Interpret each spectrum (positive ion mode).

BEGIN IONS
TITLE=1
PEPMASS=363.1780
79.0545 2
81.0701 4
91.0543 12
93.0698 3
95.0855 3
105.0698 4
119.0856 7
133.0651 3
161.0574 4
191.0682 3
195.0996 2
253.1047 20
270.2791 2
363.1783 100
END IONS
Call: Ion formula probably C18H28NaO6+. Retention time: 581 s.

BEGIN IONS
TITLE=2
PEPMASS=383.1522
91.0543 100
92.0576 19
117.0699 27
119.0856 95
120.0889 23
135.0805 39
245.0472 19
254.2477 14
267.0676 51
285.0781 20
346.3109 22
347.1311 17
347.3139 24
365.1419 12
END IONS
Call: Probably not a sample metabolite as such: iron adduct ion, FeC18H31O5+. A better scan would help confirm this. Retention time: 584 s.

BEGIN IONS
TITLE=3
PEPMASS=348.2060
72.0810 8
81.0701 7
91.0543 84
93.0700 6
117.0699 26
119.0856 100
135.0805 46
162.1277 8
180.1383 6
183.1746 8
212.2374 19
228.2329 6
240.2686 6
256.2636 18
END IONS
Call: Small ions: 162.1277 C11H16N+, 135.0805 C9H11O+, 119.0856 C9H11+, 117.0699 C9H9+, 91.0543 C7H7+. Commonly read as 91.0543 (benzyl or tropylium), though other structures fit. No formula scored well. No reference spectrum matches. Retention time: 584 s.

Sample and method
Source: Solanum lycopersicum
Instrument: Q Exactive
Time: 24h
Method: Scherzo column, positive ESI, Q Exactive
Extract: methanol-water (1:1)
Material: Seedling
Data set: Tomato Endophyte Positive Mode
Tags: Tomato, Endophyte
Repository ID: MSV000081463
